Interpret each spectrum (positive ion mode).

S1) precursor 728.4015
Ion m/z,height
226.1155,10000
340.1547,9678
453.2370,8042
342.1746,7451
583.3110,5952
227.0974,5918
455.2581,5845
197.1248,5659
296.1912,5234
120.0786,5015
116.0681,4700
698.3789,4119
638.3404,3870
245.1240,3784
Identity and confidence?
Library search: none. No formula scored well. RT 298 s.

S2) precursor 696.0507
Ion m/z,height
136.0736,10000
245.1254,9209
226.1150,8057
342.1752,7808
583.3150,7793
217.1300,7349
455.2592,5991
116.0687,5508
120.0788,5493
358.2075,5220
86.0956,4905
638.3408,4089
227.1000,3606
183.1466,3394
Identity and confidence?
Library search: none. No formula scored well. Low-mass fragments fit 86.0956 C5H12N+. RT 298 s.

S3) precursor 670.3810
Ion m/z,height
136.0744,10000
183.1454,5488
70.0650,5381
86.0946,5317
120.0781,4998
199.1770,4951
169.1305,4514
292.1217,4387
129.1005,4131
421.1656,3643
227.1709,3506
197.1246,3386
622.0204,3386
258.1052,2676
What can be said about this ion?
Ion formula probably C34H56NO12+. The call may need more than this one scan. RT 299 s.

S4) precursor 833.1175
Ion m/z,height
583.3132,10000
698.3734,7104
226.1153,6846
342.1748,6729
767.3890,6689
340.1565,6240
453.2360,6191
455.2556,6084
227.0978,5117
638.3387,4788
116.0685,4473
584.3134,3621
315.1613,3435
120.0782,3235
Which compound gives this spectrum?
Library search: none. No formula scored well. RT 300 s.

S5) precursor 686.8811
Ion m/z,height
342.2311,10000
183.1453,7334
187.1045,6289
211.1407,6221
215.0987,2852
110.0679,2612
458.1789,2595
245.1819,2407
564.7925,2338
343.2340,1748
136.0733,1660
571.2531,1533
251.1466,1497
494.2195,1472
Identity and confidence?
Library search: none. No formula scored well. RT 301 s.

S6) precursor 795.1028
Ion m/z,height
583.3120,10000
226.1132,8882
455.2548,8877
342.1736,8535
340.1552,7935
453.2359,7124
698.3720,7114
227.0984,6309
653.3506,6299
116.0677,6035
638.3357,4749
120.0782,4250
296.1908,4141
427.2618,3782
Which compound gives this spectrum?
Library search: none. No formula scored well. RT 302 s.

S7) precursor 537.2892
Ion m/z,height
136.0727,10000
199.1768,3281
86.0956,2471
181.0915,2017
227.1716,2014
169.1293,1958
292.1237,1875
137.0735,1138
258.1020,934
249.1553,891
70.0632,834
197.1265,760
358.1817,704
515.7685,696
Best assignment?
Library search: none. No formula scored well. Low-mass fragments fit 86.0956 C5H12N+. RT 303 s.

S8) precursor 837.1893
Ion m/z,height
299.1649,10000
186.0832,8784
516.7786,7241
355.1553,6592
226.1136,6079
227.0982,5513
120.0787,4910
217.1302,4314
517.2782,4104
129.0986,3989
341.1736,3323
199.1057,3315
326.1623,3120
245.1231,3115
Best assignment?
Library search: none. No formula scored well. RT 312 s.

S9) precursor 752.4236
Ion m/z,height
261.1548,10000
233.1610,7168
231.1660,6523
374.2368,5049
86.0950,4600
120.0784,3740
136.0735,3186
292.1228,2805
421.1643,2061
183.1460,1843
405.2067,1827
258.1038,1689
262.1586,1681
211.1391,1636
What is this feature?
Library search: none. No formula scored well. Low-mass fragments fit 86.0950 C5H12N+. RT 314 s.

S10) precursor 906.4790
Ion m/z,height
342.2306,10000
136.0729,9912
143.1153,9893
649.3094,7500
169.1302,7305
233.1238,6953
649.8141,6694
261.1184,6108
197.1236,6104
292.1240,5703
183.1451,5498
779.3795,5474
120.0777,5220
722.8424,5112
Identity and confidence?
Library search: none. No formula scored well. RT 314 s.

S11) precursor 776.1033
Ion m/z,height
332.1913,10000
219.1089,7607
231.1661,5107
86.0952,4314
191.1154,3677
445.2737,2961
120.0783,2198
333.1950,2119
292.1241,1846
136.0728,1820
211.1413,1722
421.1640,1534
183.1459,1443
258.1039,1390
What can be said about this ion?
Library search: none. No formula scored well. Low-mass fragments fit 86.0952 C5H12N+. RT 315 s.

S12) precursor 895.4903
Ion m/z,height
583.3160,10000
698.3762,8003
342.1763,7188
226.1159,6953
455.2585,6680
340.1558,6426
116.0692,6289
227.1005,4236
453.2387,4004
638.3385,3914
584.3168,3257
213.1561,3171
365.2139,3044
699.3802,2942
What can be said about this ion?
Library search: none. No formula scored well. Low-mass fragments fit 116.0692 C5H10NO2+. RT 324 s.

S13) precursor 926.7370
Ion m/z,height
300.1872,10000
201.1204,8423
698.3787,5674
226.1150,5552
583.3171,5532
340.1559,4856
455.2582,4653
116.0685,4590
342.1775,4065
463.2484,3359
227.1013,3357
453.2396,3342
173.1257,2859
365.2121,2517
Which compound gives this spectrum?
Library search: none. No formula scored well. RT 325 s.

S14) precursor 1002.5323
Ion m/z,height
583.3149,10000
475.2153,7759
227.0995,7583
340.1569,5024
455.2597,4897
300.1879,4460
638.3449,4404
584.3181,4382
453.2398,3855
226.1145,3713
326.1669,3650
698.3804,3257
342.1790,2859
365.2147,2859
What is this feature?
Ion formula probably C50H81O20+. The selected precursor is its M+1 isotope peak. RT 327 s.

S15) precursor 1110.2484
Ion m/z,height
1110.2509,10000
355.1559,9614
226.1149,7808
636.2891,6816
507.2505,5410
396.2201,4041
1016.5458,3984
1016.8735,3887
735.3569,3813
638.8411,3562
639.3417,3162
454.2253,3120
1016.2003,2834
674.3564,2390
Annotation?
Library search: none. No formula scored well. RT 329 s.

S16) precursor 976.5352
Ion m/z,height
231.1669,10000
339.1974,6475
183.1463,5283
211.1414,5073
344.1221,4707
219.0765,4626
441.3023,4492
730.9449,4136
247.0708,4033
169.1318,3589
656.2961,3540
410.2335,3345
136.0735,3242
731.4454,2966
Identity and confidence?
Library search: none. No formula scored well. RT 333 s.

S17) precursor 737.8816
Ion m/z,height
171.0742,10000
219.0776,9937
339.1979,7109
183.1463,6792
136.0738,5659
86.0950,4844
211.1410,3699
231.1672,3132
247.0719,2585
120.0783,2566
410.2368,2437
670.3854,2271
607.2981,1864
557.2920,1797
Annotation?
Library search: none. No formula scored well. Low-mass fragments fit 86.0950 C5H12N+. RT 333 s.

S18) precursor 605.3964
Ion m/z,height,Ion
156.0751,10000,
605.3962,4819,C31H53N6O6+ precursor
366.2097,2196,C17H28N5O4+
337.2445,1403,C14H33N4O5+
110.0701,987,C5H8N3+
269.1586,807,C12H21N4O3+
183.1481,804,C10H19N2O+
70.0654,757,C4H8N+
157.0773,589,
279.1435,536,C13H19N4O3+
423.2303,464,
338.2492,452,
367.2028,422,
422.3320,383,
Annotation?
Likely formula C31H52N6O6 ([M+H]+, ion C31H53N6O6+). Likely class: Polypeptides. RT 356 s.

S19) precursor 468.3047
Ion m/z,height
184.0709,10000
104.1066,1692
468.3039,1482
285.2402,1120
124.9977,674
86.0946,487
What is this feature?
Ion formula probably C22H47NO7P+. This scan alone may not settle the call. RT 386 s.

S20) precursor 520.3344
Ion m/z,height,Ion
184.0718,10000,C5H15NO4P+
520.3353,2297,C26H51NO7P+ precursor
104.1065,1698,C5H14NO+
185.0729,659,
124.9989,650,C2H6O4P+
86.0941,439,
502.3268,355,
337.2671,349,
258.1096,310,
503.3277,177,
Which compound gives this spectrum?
A weak lead: LPC 18:2, C26H50NO7P, [M+H]+. RT 410 s.

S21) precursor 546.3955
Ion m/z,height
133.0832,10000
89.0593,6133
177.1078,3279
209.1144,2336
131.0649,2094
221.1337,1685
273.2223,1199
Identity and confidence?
Ion formula probably C29H56NO8+. This scan alone may not settle the call. Much of the strong signal is not assigned to this ion. RT 427 s.

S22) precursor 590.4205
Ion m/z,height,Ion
133.0853,10000,
89.0596,5229,
177.1097,4734,
147.0776,1990,
134.0858,1440,
297.1608,762,C23H21+
273.2180,724,
209.1141,717,
178.1156,671,
Which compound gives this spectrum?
Ion formula probably C31H60NO9+. This scan alone may not settle the call. RT 427 s.
Possible structures for C31H56O9 [M+NH4]+ (probability): CCCCCCCCCc1ccc(OCCOCCOCCOCCOCCOCCOCCOCCO)cc1 (0.31); not listed (0.69)

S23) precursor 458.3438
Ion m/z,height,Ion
121.0636,10000,C8H9O+
247.2031,9604,C17H27O+
315.1778,7251,C16H27O6+
165.0897,6831,C10H13O2+
133.0854,5156,
291.2291,4436,
89.0589,2355,
209.1167,2258,C12H17O3+
147.0795,2178,C10H11O+
248.2081,1616,
316.1799,1549,
377.1890,1467,
177.1142,1230,
292.2315,1227,
Identity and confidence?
Ion formula probably C25H48NO6+. This scan alone may not settle the call. RT 460 s.
Possible structures for C25H44O6 [M+NH4]+ (probability): CCCCCCC(C)(C)c1ccc(OCCOCCOCCOCCOCCO)cc1 (0.18); CCCCCCCCCc1ccc(OCCOCCOCCOCCOCCO)cc1 (0.09); not listed (0.73)

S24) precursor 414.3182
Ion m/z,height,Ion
121.0637,10000,C8H9O+
165.0901,3948,C10H13O2+
271.1521,3608,C14H23O5+
247.2029,2605,
133.0840,1575,
89.0589,1562,
291.2296,1230,
147.0795,1125,C10H11O+
209.1156,1032,C12H17O3+
122.0671,1016,
293.1348,876,
93.0699,742,C7H9+
166.0938,737,
272.1570,718,
Best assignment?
Likely formula C23H40O5 ([M+NH4]+, ion C23H44NO5+). This scan alone may not settle the call. RT 463 s.
Possible structures for C23H40O5 [M+NH4]+ (probability): CCCCCCC(C)(C)c1ccc(OCCOCCOCCOCCO)cc1 (0.25); not listed (0.75)

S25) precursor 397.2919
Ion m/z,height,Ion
121.0633,10000,C8H9O+
165.0905,3621,C10H13O2+
247.2030,2417,C17H27O+
93.0700,1523,C7H9+
89.0590,1517,
271.1498,1219,
133.0839,1186,
147.0741,972,
209.1166,911,C12H17O3+
339.2158,781,C19H31O5+ (loss of C4H10)
163.1080,770,
103.0553,736,
85.1025,731,
351.2126,725,
Annotation?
Ion formula probably C23H41O5+. This scan alone may not settle the call. RT 463 s.
Possible structures for C23H40O5 [M+H]+ (probability): CCCCCCC(C)(C)c1ccc(OCCOCCOCCOCCO)cc1 (0.16); nonoxynol 4, CCCCCCCCCc1ccc(OCCOCCOCCOCCO)cc1 (0.12); not listed (0.72)

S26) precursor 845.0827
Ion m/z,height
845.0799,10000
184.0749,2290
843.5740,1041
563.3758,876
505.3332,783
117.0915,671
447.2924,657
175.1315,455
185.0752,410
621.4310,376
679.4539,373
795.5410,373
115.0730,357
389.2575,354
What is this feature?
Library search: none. No formula scored well. Low-mass fragments fit 117.0915 C6H13O2+. RT 632 s.

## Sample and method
Source given for the study: food metagenome
Acquired on: maXis
Extract: ethanol-water
Material: food
Method: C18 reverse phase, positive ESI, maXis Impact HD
Project: GFOP - Food - Plate1-26;28
